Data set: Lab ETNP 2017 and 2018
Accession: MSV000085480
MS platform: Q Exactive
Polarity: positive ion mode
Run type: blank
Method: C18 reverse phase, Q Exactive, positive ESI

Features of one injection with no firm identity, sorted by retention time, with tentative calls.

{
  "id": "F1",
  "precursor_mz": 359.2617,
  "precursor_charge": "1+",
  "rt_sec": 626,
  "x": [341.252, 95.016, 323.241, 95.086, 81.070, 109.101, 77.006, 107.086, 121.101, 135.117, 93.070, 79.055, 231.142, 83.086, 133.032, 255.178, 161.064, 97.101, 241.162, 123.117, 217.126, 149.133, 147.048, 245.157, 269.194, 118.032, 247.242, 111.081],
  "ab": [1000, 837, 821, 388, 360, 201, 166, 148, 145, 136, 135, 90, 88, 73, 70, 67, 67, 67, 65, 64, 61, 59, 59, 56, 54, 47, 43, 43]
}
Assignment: Mass differences fit H2O to 341.252, 2 H2O to 323.241. Low-mass fragments fit 109.101 C8H13+, 95.086 C7H11+, 81.070 C6H9+. Candidate ion formulas, none certain: C20H39O3S+ (100% of fragment height).

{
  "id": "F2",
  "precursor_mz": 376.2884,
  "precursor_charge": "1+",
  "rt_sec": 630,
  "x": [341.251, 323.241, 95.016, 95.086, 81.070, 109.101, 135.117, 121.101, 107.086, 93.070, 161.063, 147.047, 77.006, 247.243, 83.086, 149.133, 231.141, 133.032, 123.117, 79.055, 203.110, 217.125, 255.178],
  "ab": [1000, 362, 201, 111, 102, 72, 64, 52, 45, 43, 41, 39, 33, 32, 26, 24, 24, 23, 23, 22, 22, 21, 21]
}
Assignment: Mass differences fit H2O + NH3 to 341.251. Low-mass fragments fit 109.101 C8H13+, 95.086 C7H11+, 81.070 C6H9+. Candidate ion formulas, none certain: C20H42NO3S+ (100% of fragment height). If right, neutral C20H41NO3S, [M+H]+.

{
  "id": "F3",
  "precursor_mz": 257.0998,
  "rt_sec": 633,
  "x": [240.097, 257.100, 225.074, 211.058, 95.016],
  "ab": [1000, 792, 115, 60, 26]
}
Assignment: Mass differences fit CH4O to 225.074. Ion C16H17OS+, likely [M+H]+ of C16H16OS; structure open. Confidence 0.90.
Possible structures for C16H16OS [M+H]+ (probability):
3-ethyl-8-methyl-6H-benzo[c]thiochromene 5-oxide, CCc1ccc2c(c1)S(=O)Cc1cc(C)ccc1-2 4%
2,9,9-trimethylthioxanthene 10-oxide, Cc1ccc2c(c1)C(C)(C)c1ccccc1S2=O 3%
CCc1ccc2c(c1)S(=O)c1cc(CC)ccc1-2 (in silico) 3%
something else 90%

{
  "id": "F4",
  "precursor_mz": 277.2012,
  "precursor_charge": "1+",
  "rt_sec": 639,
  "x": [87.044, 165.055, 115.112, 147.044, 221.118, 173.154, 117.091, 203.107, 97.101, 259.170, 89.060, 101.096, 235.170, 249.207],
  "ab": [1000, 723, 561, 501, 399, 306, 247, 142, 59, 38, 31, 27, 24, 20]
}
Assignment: Ion C14H29O5+, likely [M+H]+ of C14H28O5; structure open. Confidence 0.89.

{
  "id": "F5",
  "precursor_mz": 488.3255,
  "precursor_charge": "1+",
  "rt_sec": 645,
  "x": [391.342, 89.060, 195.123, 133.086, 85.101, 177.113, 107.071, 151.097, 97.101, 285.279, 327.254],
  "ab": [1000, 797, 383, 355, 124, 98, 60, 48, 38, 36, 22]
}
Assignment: [M+NH4]+ of C22H46O8S; a weak lead is CCCCCCCCCCCCCCOCCOCCOCCOCCOS(=O)(=O)O or something close to it. Likely class: Organic sulfuric acids and derivatives. Confidence 0.52.
Possible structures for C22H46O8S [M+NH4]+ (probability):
CCCCCCCCCCCCCCOCCOCCOCCOCCOS(=O)(=O)O 43%
something else 57%

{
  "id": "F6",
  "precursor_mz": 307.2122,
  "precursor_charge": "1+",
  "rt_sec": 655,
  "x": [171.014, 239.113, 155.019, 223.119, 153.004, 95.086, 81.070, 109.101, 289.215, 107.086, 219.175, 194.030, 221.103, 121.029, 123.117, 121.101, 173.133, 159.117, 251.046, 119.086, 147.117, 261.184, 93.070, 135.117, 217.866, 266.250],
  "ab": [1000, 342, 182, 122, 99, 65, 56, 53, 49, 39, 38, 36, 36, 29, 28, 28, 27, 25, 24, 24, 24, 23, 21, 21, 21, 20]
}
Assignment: Low-mass fragments fit 95.086 C7H11+, 81.070 C6H9+.

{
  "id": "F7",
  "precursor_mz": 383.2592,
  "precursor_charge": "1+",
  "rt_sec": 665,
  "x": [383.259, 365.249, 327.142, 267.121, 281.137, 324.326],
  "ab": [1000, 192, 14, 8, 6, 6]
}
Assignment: Mass differences fit H2O to 365.249. Ion formula probably C25H35O3+. May be an in-source fragment. Confidence 0.59.

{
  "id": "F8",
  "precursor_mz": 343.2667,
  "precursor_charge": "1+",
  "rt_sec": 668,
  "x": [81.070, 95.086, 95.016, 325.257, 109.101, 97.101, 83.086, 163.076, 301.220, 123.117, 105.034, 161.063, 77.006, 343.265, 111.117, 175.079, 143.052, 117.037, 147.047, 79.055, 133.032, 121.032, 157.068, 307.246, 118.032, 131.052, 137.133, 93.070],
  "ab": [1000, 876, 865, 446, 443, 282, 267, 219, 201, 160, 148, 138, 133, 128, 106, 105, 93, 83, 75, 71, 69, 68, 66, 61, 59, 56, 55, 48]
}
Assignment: Mass differences fit H2O to 325.257, C3H6 to 301.220. Ion C20H39O2S+, likely [M+H]+ of C20H38O2S; structure open. Confidence 0.80.

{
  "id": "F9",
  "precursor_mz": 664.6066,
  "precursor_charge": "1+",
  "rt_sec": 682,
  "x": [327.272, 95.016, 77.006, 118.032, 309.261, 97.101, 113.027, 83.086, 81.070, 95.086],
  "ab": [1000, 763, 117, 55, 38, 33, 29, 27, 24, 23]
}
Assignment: Candidate ion formulas, none certain: C42H82NO2S+ (100% of fragment height).

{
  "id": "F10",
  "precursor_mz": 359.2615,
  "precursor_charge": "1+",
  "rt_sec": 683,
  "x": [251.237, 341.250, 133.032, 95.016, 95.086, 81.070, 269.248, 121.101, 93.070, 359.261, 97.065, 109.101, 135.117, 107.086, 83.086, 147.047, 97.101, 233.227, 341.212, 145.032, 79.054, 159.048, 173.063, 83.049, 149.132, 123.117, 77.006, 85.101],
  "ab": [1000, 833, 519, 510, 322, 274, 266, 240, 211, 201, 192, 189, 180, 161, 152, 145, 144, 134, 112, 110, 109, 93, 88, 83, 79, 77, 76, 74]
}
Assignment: Mass differences fit H2O to 341.250. Low-mass fragments fit 121.101 C9H13+, 95.086 C7H11+, 81.070 C6H9+. Candidate ion formulas, none certain: C20H39O3S+ (97% of fragment height).

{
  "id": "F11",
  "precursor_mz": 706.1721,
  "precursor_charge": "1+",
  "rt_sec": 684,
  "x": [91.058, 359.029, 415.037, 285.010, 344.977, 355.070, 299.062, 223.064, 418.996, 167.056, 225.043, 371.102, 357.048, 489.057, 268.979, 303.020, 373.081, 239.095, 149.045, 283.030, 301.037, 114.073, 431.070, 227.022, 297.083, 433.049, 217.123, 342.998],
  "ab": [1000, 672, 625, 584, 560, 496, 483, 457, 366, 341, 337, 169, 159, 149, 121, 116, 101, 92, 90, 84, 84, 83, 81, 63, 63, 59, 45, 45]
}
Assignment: Likely siloxane background ion. Confidence 0.95.

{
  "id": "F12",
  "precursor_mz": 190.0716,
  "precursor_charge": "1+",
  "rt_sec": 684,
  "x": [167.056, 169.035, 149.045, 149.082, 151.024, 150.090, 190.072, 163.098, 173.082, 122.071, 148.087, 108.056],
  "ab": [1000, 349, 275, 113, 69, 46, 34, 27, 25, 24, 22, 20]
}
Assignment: Likely siloxane background ion. Confidence 0.95.

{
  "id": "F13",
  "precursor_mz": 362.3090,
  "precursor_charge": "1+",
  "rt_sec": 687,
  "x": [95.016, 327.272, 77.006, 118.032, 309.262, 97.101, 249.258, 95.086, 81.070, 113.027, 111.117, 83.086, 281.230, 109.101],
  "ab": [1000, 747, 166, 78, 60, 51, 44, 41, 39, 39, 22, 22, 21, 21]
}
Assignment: Mass differences fit H2O + NH3 to 327.272. Low-mass fragments fit 97.101 C7H13+. Candidate ion formulas, none certain: C20H44NO2S+ (100% of fragment height).

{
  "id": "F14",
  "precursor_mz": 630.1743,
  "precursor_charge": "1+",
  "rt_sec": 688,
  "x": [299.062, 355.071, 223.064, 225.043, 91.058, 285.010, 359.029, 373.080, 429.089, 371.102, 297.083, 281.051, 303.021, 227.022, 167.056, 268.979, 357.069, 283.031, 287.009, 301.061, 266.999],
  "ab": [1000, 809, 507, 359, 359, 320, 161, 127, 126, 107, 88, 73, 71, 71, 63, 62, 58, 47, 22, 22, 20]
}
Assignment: Likely siloxane background ion. Confidence 0.95.

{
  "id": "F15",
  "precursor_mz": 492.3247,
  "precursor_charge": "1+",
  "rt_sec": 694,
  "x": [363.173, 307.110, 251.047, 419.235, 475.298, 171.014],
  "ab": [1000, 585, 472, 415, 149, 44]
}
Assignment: Mass differences fit NH3 to 475.298. [M+NH4]+ of C28H43O4P; a weak lead is bis(2,4-ditert-butylphenyl) hydrogen phosphate, CC(C)(C)c1ccc(OP(=O)(O)Oc2ccc(C(C)(C)C)cc2C(C)(C)C)c(C(C)(C)C)c1 or something close to it. Likely class: Organic phosphoric acids and derivatives. Confidence 0.51.
Possible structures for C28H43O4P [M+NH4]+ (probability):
bis(2,4-ditert-butylphenyl) hydrogen phosphate, CC(C)(C)c1ccc(OP(=O)(O)Oc2ccc(C(C)(C)C)cc2C(C)(C)C)c(C(C)(C)C)c1 37%
bis(2,6-ditert-butylphenyl) hydrogen phosphate, CC(C)(C)c1cccc(C(C)(C)C)c1OP(=O)(O)Oc1c(C(C)(C)C)cccc1C(C)(C)C 4%
bis(3,5-ditert-butylphenyl) hydrogen phosphate, CC(C)(C)c1cc(OP(=O)(O)Oc2cc(C(C)(C)C)cc(C(C)(C)C)c2)cc(C(C)(C)C)c1 3%
something else 56%

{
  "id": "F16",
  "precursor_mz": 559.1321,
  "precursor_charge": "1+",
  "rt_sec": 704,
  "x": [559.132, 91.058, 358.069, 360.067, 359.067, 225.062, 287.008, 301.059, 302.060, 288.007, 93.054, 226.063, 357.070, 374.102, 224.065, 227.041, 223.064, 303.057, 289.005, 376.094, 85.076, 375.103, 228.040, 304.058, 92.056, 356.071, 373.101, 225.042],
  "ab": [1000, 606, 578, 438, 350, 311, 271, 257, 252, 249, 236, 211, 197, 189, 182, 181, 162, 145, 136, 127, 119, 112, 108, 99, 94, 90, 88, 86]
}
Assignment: Low-mass fragments fit 93.054 C3H9O3+, 85.076 C4H9N2+.

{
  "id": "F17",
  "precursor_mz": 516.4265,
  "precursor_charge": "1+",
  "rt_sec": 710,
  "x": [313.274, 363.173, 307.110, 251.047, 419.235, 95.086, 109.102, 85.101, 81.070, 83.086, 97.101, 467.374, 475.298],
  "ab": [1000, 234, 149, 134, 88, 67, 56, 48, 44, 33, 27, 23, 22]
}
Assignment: Ion formula probably C29H58NO6+. Confidence 0.75.

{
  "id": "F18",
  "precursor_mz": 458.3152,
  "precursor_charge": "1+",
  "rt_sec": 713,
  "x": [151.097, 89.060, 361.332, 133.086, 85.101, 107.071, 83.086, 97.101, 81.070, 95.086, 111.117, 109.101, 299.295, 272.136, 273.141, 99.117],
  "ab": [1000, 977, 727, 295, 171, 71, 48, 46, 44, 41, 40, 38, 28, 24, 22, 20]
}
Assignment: [M+NH4]+ of C21H44O7S; a weak lead is 2-[2-(2-pentadecoxyethoxy)ethoxy]ethyl hydrogen sulfate, CCCCCCCCCCCCCCCOCCOCCOCCOS(=O)(=O)O or something close to it. Likely class: Organic sulfuric acids and derivatives. Confidence 0.70.
Possible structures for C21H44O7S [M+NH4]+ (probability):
2-[2-(2-pentadecoxyethoxy)ethoxy]ethyl hydrogen sulfate, CCCCCCCCCCCCCCCOCCOCCOCCOS(=O)(=O)O 70%
something else 30%

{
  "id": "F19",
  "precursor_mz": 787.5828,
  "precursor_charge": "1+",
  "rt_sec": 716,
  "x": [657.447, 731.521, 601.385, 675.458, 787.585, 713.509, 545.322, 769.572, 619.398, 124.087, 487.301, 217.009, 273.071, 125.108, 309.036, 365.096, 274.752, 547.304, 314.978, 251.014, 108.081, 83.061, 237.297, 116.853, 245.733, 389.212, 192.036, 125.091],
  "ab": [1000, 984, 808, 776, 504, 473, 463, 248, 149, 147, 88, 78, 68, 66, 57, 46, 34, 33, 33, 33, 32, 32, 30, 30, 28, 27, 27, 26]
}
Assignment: Mass differences fit H2O to 769.572, C4H8 to 731.521. Low-mass fragments fit 125.108 C7H13N2+.
